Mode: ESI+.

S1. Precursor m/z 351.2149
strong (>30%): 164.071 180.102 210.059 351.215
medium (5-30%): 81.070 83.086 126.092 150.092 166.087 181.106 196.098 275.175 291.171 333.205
Tentative composition C18H32NaO5+. The call may need more than this one scan. Much of the strong signal is not assigned to this ion. Elutes at 211 s.

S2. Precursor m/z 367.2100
strong (>30%): 367.210 [C18H32NaO6+ precursor]
medium (5-30%): 349.199 [C18H30NaO5+ (loss of H2O)]
weak (<5%): 81.034 [C5H5O+] 95.049 [C6H7O+] 107.086 [C8H11+] 121.102 [C9H13+] 123.117 [C9H15+] 180.102 191.107 [C12H15O2+] 254.899 287.202 327.168 332.222 350.203
Tentative composition C18H32NaO6+. Elutes at 211 s.

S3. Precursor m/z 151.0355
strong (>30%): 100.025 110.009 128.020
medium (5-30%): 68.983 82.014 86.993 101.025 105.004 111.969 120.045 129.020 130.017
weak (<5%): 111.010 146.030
Probably not a sample metabolite as such: magnesium adduct ion, MgC5H7N2O2+. Elutes at 215 s.

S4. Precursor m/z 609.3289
strong (>30%): 180.102 [C10H14NO2+] 303.171 [C17H23N2O3+]
medium (5-30%): 124.076 [C7H10NO+] 181.106 304.174
Tentative composition C33H45N4O7+. Likely class: Tetrapyrroles and derivatives. Elutes at 218 s.

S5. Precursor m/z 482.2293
strong (>30%): 358.152 [C19H22N2O5+•] 359.160 [C19H23N2O5+]
medium (5-30%): 152.071 [C8H10NO2+] 166.087 [C9H12NO2+] 180.102 [C10H14NO2+] 271.145 [C16H19N2O2+] 299.139 [C17H19N2O3+] 330.157 [C18H22N2O4+•] 331.165 [C18H23N2O4+] 360.164 482.229 [C26H32N3O6+ precursor]
weak (<5%): 91.888 126.092 [C7H12NO+]
C26H32N3O6+; most likely C26H31N3O6 as [M+H]+. No structure assigned. Likely class: Tetrapyrroles and derivatives. Elutes at 218 s.

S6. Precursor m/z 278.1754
strong (>30%): 86.097 [C5H12N+ from *N1CCCCC1] 278.176 [C16H24NO3+ precursor]
medium (5-30%): 87.100 112.076 [C6H10NO+ from *C(=O)N1CCCCC1] 157.050 168.139 [C10H18NO+ from *CCCCC(=O)N1CCCCC1]
weak (<5%): 149.024 [C8H5O3+]
Likely O=C(CCCCc1ccc(O)c(O)c1)N1CCCCC1 (C16H23NO3, [M+H]+). Likely class: Piperidines. Elutes at 219 s.
Ranked candidates for C16H23NO3 [M+H]+: O=C(CCCCc1ccc(O)c(O)c1)N1CCCCC1, p=0.79; other, p=0.21

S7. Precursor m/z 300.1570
strong (>30%): 300.157 [C16H23NNaO3+ precursor]
medium (5-30%): 81.070 [C6H9+] 87.044 [C4H7O2+] 93.070 [C7H9+] 95.086 [C7H11+] 105.070 [C8H9+] 107.086 [C8H11+] 109.101 [C8H13+] 119.086 [C9H11+] 121.101 [C9H13+] 133.102 [C10H13+] 145.102 [C11H13+] 147.118 [C11H15+] 273.160
Likely O=C(CCCCc1ccc(O)c(O)c1)N1CCCCC1 (C16H23NO3, [M+Na]+). Likely class: Piperidines. Another ion of the same compound would help confirm this. Elutes at 219 s.

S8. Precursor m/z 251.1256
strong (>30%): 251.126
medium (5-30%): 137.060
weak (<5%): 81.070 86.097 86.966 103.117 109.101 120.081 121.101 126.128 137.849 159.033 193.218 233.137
Fragments with one fitting formula: 121.101 C9H13+, 120.081 C8H10N+, 109.101 C8H13+, 86.097 C5H12N+, 81.070 C6H9+. Formula: undetermined. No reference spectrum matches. Elutes at 220 s.

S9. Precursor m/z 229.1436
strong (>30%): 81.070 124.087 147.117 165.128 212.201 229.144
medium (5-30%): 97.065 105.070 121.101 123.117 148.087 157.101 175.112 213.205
Precursor loses 3 H2O to 175.112, CH2O2 + H2O to 165.128. Fragments with one fitting formula: 165.128 C11H17O+, 148.087 C8H10N3+, 124.087 C6H10N3+, 123.117 C9H15+, 121.101 C9H13+, 97.065 C6H9O+, 81.070 C6H9+. Formula: undetermined. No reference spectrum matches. Elutes at 220 s.

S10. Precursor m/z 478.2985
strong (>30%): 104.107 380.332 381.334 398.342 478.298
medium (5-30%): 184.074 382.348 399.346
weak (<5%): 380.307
Precursor loses SO3 to 398.342. Fragments with one fitting formula: 104.107 C5H14NO+. Commonly read as 104.107 (choline), though other structures fit. Formula: undetermined. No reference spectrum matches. Elutes at 222 s.

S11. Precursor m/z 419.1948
strong (>30%): 294.110 [C16H17NNaO3+] 419.195 [C23H28N2NaO4+ precursor]
medium (5-30%): 147.066 [C6H11O4+] 188.069 [C9H11NNaO2+] 295.114
weak (<5%): 146.058 [C7H9NNaO+] 296.126 [C16H19NNaO3+]
Tentative composition C23H28N2NaO4+. Elutes at 223 s.

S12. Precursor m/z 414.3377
strong (>30%): 414.337 [C27H44NO2+ precursor]
medium (5-30%): 112.076 [C6H10NO+]
weak (<5%): 64.978 67.055 [C5H7+] 69.070 [C5H9+] 81.070 [C6H9+] 83.086 [C6H11+] 95.085 [C7H11+] 111.044 [C6H7O2+] 119.086 [C9H11+] 121.101 [C9H13+] 147.117 [C11H15+] 244.035 290.103
Tentative composition C27H44NO2+. Elutes at 223 s.

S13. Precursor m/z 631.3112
strong (>30%): 202.085 [C10H13NNaO2+] 329.148 [C16H22N2NaO4+]
medium (5-30%): 132.042 [C6H7NNaO+] 180.102 [C10H14NO2+] 204.064 [C9H11NNaO3+] 205.072 206.080 [C9H13NNaO3+] 325.152 330.151 331.164 [C16H24N2NaO4+]
weak (<5%): 146.058 [C7H9NNaO+] 148.074 [C7H11NNaO+]
Tentative composition C33H44N4NaO7+. Elutes at 224 s.
Ranked candidates for C33H44N4O7 [M+Na]+: CCC1=C(C)C(Cc2[nH]c(Cc3[nH]c(CC4NC(=O)C(C)=C4CCO)c(C)c3CCC(=O)O)c(CCC(=O)O)c2C)NC1=O, p=0.25; other, p=0.75

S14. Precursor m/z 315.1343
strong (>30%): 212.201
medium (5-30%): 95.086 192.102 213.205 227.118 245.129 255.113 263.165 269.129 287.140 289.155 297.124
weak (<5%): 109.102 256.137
Tentative composition C17H19N2O4+. The call may need more than this one scan. Much of the strong signal is not assigned to this ion. Elutes at 224 s.

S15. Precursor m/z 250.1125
strong (>30%): 182.050 [C6H8N5S+ (loss of C5H8)] 250.112 [C11H16N5S+ precursor]
medium (5-30%): 69.070 [C5H9+] 183.054 194.050 [C7H8N5S+ (loss of C4H8)]
Tentatively N-(3-methylbut-2-enyl)-2-methylsulfanyl-7H-purin-6-amine, CSc1nc(NCC=C(C)C)c2[nH]cnc2n1 (C11H15N5S, [M+H]+). Elutes at 224 s.
Ranked candidates for C11H15N5S [M+H]+: N-(3-methylbut-2-enyl)-2-methylsulfanyl-7H-purin-6-amine, CSc1nc(NCC=C(C)C)c2[nH]cnc2n1, p=0.62; other, p=0.38

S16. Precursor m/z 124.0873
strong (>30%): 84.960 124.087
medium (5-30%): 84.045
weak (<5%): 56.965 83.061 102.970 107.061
Ion formula C6H10N3+; adduct and structure open. May be an in-source fragment. Elutes at 225 s.

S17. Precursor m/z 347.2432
strong (>30%): 81.070 [C6H9+] 95.086 [C7H11+] 275.201 [C18H27O2+ (loss of H8O4)] 293.212 [C18H29O3+ (loss of 3 H2O)]
medium (5-30%): 67.055 [C5H7+] 93.070 [C7H9+] 107.086 [C8H11+] 109.102 [C8H13+] 121.102 [C9H13+] 133.102 [C10H13+] 135.117 [C10H15+] 147.117 [C11H15+] 257.190 [C18H25O+ (loss of H10O5)] 276.204
C18H35O6+; most likely C18H34O6 as [M+H]+. No structure assigned. Likely class: Fatty Acyls. Elutes at 227 s.
Ranked candidates for C18H34O6 [M+H]+: Phloionic acid, O=C(O)CCCCCCCC(O)C(O)CCCCCCCC(=O)O, p=0.30; other, p=0.70

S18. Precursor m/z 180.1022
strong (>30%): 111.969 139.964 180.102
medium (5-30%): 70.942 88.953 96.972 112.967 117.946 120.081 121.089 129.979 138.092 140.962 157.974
Tentative composition C10H14NO2+. Much of the strong signal is not assigned to this ion. Elutes at 228 s.

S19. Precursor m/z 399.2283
strong (>30%): 107.049 [C7H7O+] 168.102 [C9H14NO2+] 293.186 [C16H25N2O3+]
medium (5-30%): 108.081 [C7H10N+] 150.092 [C9H12NO+] 169.105 274.144 [C16H20NO3+] 275.176 [C16H23N2O2+] 294.190
C23H31N2O4+; most likely C23H30N2O4 as [M+H]+. No structure assigned. Elutes at 228 s.

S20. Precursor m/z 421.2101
strong (>30%): 277.217 421.210 [C23H30N2NaO4+ precursor]
medium (5-30%): 67.055 [C5H7+] 81.070 [C6H9+] 97.101 [C7H13+] 99.081 [C6H11O+] 123.117 [C9H15+] 125.097 [C8H13O+] 155.107 [C9H15O2+] 173.118 [C9H17O3+] 179.143 [C12H19O+] 189.113 [C9H17O4+] 195.138 [C12H19O2+] 215.165 [C12H23O3+]
C23H30N2NaO4+; most likely C23H30N2O4 as [M+Na]+. No structure assigned. Another ion of the same compound would help confirm this. Elutes at 229 s.

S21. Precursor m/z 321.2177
strong (>30%): 136.113 [C9H14N+] 196.134 [C11H18NO2+]
medium (5-30%): 126.092 [C7H12NO+] 178.033 178.123 [C11H16NO+] 197.137 243.113 261.196 [C16H25N2O+ (loss of C2H4O2)] 321.218 [C18H29N2O3+ precursor]
weak (<5%): 83.086 [C6H11+]
Tentative composition C18H29N2O3+. A better scan would help confirm this. Elutes at 229 s.

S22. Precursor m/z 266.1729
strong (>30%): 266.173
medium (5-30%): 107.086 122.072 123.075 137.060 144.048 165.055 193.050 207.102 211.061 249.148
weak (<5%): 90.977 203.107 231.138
Formula: undetermined. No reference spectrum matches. Elutes at 230 s.

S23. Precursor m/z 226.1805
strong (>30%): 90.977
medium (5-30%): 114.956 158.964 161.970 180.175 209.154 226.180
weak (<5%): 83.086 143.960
Tentative composition C13H24NO2+. Much of the strong signal is not assigned to this ion. Elutes at 230 s.

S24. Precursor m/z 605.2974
strong (>30%): 136.113 [C9H14N+] 166.087 [C9H12NO2+] 180.102 [C10H14NO2+] 299.139 [C17H19N2O3+] 301.155 [C17H21N2O3+]
medium (5-30%): 148.076 [C9H10NO+] 259.181 [C16H23N2O+] 273.160 [C16H21N2O2+] 291.171 [C16H23N2O3+] 303.171 [C17H23N2O3+] 304.174 315.051 345.145 [C18H21N2O5+] 480.214 [C26H30N3O6+]
C33H41N4O7+; most likely C33H40N4O7 as [M+H]+. No structure assigned. Likely class: Tetrapyrroles and derivatives. A better scan would help confirm this. Elutes at 231 s.

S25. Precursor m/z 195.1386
strong (>30%): 67.055 [C5H7+] 81.070 [C6H9+] 91.054 [C7H7+] 93.070 [C7H9+] 95.086 [C7H11+] 107.086 [C8H11+ (loss of C4H8O2)] 113.964 125.965 131.951 135.117 [C10H15+ (loss of C2H4O2)] 149.133 [C11H17+ (loss of CH2O2)] 149.962 155.975 172.978
Ion formula C12H19O2+; adduct and structure open. Elutes at 232 s.

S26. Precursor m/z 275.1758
strong (>30%): 122.097 [C8H12N+] 150.092 [C9H12NO+]
medium (5-30%): 84.081 [C5H10N+] 151.095 157.050
Ion formula C16H23N2O2+; adduct and structure open. A better scan would help confirm this. Elutes at 233 s.

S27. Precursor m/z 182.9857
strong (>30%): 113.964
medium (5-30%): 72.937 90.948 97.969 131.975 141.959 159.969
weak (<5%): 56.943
Likely inorganic or metal-containing ion. Elutes at 233 s.

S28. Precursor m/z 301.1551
strong (>30%): 301.155 [C17H21N2O3+ precursor]
medium (5-30%): 180.102 [C10H14NO2+] 249.185 273.160 [C16H21N2O2+ (loss of CO)]
weak (<5%): 90.977 91.889 120.081 [C8H10N+] 121.101 [C9H13+] 186.912 214.147 [C14H18N2+•] 241.133 [C15H17N2O+ (loss of C2H4O2)] 242.141 [C15H18N2O+•] 259.144 [C15H19N2O2+ (loss of C2H2O)] 274.163
Tentative composition C17H21N2O3+. May be an in-source fragment. Elutes at 233 s.

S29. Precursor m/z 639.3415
strong (>30%): 180.102 [C10H14NO2+] 347.160 [C18H23N2O5+]
medium (5-30%): 168.066 [C8H10NO3+] 181.106 303.171 [C17H23N2O3+] 348.164
C34H47N4O8+; most likely C34H46N4O8 as [M+H]+. No structure assigned. Likely class: Tetrapyrroles and derivatives. Elutes at 234 s.

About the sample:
Source: Homo sapiens
Mass spectrometer: Q Exactive
Preparation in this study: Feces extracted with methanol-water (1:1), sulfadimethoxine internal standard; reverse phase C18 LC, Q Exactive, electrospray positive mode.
Extract: methanol-water (1:1)
Treatment: omnivore diet
Material form: aqueous
Method: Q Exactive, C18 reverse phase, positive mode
Material: feces
Dataset: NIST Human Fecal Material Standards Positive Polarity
